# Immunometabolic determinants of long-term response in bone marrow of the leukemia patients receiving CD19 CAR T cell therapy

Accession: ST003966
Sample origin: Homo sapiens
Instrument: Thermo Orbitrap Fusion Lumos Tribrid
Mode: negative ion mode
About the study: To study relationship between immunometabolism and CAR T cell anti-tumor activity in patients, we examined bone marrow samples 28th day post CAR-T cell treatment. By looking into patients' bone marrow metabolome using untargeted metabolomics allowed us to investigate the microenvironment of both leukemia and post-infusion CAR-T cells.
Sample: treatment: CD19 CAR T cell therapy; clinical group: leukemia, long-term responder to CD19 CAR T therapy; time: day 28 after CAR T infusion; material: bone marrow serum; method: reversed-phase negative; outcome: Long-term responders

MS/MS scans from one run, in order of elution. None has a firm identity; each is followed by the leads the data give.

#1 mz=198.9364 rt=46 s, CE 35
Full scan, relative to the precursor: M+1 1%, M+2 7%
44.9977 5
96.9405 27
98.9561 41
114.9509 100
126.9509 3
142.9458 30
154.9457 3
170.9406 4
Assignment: Reads as inorganic or metal-containing ion.

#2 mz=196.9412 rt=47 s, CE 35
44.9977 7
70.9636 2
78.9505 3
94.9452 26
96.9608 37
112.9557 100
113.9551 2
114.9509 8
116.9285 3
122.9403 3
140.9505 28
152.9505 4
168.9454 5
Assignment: Reads as inorganic or metal-containing ion.

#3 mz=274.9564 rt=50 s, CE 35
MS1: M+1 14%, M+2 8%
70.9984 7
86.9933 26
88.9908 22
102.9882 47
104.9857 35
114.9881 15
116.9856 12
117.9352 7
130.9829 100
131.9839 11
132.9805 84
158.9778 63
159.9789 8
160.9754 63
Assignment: Reads as inorganic or metal-containing ion.

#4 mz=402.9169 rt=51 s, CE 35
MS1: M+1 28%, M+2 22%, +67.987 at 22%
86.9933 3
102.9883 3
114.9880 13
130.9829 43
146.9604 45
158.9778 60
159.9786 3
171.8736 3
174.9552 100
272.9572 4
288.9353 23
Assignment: Reads as inorganic or metal-containing ion.

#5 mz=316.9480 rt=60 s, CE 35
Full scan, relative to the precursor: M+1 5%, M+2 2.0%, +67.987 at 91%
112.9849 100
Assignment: Probably not a sample metabolite as such: salt cluster ion, C5HO6F6Na2-.

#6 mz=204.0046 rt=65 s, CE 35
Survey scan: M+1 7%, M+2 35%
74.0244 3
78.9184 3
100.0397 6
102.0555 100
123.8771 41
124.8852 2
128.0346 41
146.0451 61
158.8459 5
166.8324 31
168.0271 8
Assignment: No formula scored well. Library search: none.

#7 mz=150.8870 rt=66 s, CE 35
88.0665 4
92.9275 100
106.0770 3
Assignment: Reads as inorganic or metal-containing ion.

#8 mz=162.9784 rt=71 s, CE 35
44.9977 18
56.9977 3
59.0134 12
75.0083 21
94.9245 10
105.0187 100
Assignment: No formula scored well. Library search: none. The spectrum may be mixed.

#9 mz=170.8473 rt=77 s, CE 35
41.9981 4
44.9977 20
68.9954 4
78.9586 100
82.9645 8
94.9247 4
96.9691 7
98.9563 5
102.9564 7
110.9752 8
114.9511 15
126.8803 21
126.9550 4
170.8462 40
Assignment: Reads as inorganic or metal-containing ion.

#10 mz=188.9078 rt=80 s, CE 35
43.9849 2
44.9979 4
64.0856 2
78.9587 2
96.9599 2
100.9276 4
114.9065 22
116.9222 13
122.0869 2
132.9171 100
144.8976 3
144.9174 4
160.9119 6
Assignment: Reads as inorganic or metal-containing ion.

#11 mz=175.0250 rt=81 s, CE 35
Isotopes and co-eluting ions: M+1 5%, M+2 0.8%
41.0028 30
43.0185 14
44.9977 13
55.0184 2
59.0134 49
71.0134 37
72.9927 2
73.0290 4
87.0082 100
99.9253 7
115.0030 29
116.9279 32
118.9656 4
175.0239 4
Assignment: Best ion formula, uncertain: C6H7O6-. The call may need more than this one scan.
Assigned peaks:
  175.0239 = precursor
  115.0030 = C4H3O4-
  87.0082 = C3H3O3-
  73.0290 = C3H5O2-
  71.0134 = C3H3O2-
  59.0134 = C2H3O2-
  44.9977 = CHO2-
  43.0185 = C2H3O-
  41.0028 = C2HO-

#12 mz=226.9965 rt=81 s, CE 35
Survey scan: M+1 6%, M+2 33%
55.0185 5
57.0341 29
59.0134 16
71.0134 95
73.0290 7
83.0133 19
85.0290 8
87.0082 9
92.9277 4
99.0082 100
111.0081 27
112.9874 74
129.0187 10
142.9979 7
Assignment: [M+Cl]- of C6H8O7, probably Citric acid, O=C(O)CC(O)(CC(=O)O)C(=O)O. Likely class: Carboxylic acids and derivatives. Another ion of the same compound would help confirm this.
Assigned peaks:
  142.9979 = C5H3O5-
  129.0187 = C5H5O4-
  112.9874 = C4HO4-
  111.0081 = C5H3O3-
  99.0082 = C4H3O3-
  87.0082 = C3H3O3-
  85.0290 = C4H5O2-
  83.0133 = C4H3O2-
  73.0290 = C3H5O2-
  71.0134 = C3H3O2-
  59.0134 = C2H3O2- acetate or sugar cross-ring ion
  57.0341 = C3H5O-
  55.0185 = C3H3O-

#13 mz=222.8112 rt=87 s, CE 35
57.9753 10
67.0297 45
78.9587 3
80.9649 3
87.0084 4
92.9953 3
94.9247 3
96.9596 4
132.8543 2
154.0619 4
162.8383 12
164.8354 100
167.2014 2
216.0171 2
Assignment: Reads as inorganic or metal-containing ion.

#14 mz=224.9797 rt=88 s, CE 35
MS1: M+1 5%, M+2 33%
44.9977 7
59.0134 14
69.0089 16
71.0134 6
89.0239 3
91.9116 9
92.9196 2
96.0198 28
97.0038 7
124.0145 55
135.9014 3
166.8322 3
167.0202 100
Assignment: No formula scored well. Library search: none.

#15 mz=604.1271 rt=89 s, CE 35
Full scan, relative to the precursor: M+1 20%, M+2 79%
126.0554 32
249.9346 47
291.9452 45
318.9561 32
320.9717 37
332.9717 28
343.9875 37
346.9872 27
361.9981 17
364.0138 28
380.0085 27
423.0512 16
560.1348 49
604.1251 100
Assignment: Neutral losses: CO2 to 560.1348. No formula scored well. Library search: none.

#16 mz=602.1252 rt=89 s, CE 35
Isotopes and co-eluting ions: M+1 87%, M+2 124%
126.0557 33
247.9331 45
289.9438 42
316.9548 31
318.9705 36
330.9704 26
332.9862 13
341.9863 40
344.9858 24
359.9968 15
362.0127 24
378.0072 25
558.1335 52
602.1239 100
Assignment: No formula scored well. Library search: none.

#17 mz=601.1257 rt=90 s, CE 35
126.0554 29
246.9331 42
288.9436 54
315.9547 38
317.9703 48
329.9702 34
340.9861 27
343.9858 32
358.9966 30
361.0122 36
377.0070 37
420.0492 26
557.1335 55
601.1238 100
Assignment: Neutral losses: CO2 to 557.1335. No formula scored well. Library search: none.

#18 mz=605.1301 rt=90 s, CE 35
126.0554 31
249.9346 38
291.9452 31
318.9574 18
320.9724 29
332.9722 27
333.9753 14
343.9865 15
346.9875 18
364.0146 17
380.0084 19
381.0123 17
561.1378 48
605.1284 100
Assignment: Neutral losses: CO2 to 561.1378. No formula scored well. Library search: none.

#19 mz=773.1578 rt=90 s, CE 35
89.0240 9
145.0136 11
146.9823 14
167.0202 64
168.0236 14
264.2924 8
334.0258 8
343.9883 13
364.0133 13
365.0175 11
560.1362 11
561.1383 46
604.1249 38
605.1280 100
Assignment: No formula scored well. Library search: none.

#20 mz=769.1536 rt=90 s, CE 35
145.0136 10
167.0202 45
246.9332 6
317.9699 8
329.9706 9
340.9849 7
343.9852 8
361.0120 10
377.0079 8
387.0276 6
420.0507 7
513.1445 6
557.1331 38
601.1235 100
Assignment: No formula scored well. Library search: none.

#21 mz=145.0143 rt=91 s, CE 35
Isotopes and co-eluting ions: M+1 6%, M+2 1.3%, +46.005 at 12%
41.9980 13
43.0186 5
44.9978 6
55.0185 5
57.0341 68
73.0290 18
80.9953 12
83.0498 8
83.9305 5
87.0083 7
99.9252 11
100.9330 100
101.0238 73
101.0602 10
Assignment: Composition C5H5O5-; not identified further. Another ion of the same compound would help confirm this.
Assigned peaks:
  101.0238 = C4H5O3-
  87.0083 = C3H3O3-
  73.0290 = C3H5O2-
  57.0341 = C3H5O-
  55.0185 = C3H3O-
  44.9978 = CHO2-
  43.0186 = C2H3O-

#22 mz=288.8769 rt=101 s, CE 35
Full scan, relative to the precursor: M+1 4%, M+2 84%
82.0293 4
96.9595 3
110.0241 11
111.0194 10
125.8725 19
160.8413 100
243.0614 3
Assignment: No formula scored well. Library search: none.

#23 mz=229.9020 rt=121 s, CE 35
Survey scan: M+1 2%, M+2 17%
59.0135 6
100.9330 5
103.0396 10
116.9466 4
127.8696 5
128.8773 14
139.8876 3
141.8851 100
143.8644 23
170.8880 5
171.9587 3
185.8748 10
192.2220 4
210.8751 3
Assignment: Reads as inorganic or metal-containing ion.

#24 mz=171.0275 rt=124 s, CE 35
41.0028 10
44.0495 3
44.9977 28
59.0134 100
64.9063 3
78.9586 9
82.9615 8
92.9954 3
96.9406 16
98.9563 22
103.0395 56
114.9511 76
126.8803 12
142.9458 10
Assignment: No formula scored well. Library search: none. The spectrum may be mixed.

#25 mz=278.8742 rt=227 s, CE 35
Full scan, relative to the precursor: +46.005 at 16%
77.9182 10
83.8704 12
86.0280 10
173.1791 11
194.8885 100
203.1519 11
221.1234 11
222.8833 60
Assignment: Reads as inorganic or metal-containing ion.

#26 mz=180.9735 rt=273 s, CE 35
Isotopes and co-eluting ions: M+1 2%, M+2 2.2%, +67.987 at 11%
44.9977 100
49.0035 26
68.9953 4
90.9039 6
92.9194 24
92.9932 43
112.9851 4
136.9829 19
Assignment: Neutral losses: CO2 to 136.9829. Ranked ion formulas (unconfirmed): C4H6O4PS- 0.11. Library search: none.

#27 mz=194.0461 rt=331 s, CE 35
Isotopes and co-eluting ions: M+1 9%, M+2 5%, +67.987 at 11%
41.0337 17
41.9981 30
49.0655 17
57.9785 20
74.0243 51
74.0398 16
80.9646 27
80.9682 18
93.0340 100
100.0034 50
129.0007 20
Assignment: Composition C9H8NO4-; not identified further. Likely class: Carboxylic acids and derivatives. This scan alone may not settle the call.
Assigned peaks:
  100.0034 = C3H2NO3-
  93.0340 = C6H5O-
  74.0243 = C2H4NO2-
  41.9981 = CNO-

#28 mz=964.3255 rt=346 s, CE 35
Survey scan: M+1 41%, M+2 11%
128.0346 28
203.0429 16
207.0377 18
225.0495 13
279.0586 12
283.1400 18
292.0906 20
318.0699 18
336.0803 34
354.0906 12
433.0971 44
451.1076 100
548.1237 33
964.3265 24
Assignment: No formula scored well. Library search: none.

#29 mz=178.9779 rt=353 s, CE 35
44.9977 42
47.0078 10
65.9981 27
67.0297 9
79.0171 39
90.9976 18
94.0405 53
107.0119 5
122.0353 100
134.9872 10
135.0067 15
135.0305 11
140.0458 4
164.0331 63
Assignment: No formula scored well. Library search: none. The spectrum may be mixed.
